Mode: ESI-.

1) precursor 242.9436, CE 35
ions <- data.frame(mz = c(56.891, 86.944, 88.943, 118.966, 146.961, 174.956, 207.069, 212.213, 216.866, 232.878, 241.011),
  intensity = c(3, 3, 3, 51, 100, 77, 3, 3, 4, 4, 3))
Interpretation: Likely inorganic or metal-containing ion. This scan alone may not settle the call. RT = 225 s

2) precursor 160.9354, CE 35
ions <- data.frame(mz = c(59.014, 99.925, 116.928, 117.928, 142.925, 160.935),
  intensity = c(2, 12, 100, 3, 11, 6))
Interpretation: Likely inorganic or metal-containing ion. RT = 220 s

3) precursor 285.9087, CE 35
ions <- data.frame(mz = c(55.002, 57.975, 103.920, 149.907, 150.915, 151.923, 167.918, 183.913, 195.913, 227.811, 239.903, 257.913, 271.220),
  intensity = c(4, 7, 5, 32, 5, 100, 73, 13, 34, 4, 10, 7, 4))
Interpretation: Likely inorganic or metal-containing ion. RT = 219 s

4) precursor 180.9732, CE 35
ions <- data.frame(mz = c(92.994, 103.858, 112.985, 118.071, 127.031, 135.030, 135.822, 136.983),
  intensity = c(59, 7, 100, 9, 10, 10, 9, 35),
  label = c(NA, NA, "C2F3O2- (loss of CHNaO2)", NA, NA, NA, NA, "C2HF3NaO2- (loss of CO2)"))
Interpretation: Likely Trifluoroacetic acid, O=C(O)C(F)(F)F (C2HF3O2, [M-H+HCOONa]-). This ion alone may not settle the call. The spectrum may be mixed. RT = 215 s

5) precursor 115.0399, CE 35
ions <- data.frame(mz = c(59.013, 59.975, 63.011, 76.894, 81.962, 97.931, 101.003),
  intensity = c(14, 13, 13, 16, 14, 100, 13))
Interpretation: Best ion formula, uncertain: C5H7O3-. This scan alone may not settle the call. Much of the strong signal is not assigned to this ion. The spectrum may be mixed. RT = 217 s

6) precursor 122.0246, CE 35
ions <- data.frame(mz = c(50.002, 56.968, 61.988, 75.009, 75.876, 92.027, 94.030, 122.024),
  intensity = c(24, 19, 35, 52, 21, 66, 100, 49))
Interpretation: Best ion formula, uncertain: C6H4NO2-. RT = 224 s

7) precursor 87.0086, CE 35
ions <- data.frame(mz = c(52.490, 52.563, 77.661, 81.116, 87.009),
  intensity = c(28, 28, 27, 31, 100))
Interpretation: The ion is C3H3O3-. May be an in-source fragment. Much of the strong signal is not assigned to this ion. RT = 224 s

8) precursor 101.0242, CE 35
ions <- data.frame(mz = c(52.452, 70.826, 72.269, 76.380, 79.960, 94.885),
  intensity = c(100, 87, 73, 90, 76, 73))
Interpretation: The ion is C4H5O3-. This scan alone may not settle the call. Much of the strong signal is not assigned to this ion. The spectrum may be mixed. RT = 223 s

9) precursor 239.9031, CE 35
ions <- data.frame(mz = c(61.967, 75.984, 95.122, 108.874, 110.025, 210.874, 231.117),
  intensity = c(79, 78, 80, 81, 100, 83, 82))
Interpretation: Likely inorganic or metal-containing ion. This scan alone may not settle the call. RT = 220 s

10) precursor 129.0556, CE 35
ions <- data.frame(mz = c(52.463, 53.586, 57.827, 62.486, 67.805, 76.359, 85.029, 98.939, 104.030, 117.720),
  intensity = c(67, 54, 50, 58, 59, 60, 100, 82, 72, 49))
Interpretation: Best ion formula, uncertain: C6H9O3-. Much of the strong signal is not assigned to this ion. RT = 217 s

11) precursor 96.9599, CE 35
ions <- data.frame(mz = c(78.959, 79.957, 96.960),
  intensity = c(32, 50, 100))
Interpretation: The ion is HO4S-. May be an in-source fragment. RT = 218 s

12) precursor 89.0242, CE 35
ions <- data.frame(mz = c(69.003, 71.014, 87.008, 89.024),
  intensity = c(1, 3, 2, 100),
  label = c(NA, "C3H3O2- (loss of H2O)", NA, "C3H5O3- precursor"))
Interpretation: Best ion formula, uncertain: C3H5O3-. RT = 216 s.
Chance of each structure for C3H6O3 [M-H]-: 1,1-dihydroxypropan-2-one, CC(=O)C(O)O (7%); Dihydroxyacetone, O=C(CO)CO (3%); Lactic acid, CC(O)C(=O)O (3%); not listed (87%)

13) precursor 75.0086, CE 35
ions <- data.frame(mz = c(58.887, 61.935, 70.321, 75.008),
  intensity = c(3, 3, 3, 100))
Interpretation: The ion is C2H3O3-. This scan alone may not settle the call. RT = 224 s

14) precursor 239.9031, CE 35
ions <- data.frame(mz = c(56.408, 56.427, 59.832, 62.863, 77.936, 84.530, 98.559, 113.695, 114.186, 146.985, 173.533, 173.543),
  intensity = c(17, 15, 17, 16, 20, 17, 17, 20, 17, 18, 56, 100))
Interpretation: Likely inorganic or metal-containing ion. This scan alone may not settle the call. RT = 226 s

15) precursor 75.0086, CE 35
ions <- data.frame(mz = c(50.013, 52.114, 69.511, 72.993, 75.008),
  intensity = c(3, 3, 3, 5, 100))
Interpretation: The ion is C2H3O3-. This scan alone may not settle the call. RT = 218 s

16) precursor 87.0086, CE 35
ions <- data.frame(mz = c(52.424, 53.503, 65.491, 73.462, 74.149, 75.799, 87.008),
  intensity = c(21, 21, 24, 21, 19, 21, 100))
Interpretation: The ion is C3H3O3-. May be an in-source fragment. Much of the strong signal is not assigned to this ion. RT = 219 s

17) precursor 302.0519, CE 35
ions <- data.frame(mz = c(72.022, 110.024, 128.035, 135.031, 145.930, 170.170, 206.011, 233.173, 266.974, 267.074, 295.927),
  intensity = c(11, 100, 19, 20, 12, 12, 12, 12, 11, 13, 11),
  label = c(NA, "C5H4NO2-", "C5H6NO3-", NA, NA, NA, NA, NA, NA, NA, NA))
Interpretation: Best ion formula, uncertain: C11H12NO9-. This scan alone may not settle the call. RT = 225 s

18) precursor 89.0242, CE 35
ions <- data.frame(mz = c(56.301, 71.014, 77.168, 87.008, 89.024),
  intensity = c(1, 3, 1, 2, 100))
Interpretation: Likely formula C3H6O3 ([M-H]-, ion C3H5O3-). RT = 223 s

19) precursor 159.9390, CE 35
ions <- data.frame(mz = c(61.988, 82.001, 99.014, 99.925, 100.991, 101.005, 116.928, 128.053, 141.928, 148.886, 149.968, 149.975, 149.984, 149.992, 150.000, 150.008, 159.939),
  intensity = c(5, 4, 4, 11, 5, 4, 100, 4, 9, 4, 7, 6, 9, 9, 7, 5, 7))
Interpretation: Likely inorganic or metal-containing ion. RT = 216 s

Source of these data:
Species: Homo sapiens
Acquired on: Thermo Fusion Tribrid Orbitrap
Material: colon biopsy
Clinical group: ulcerative colitis
Treatment: before FMT-AID
Sample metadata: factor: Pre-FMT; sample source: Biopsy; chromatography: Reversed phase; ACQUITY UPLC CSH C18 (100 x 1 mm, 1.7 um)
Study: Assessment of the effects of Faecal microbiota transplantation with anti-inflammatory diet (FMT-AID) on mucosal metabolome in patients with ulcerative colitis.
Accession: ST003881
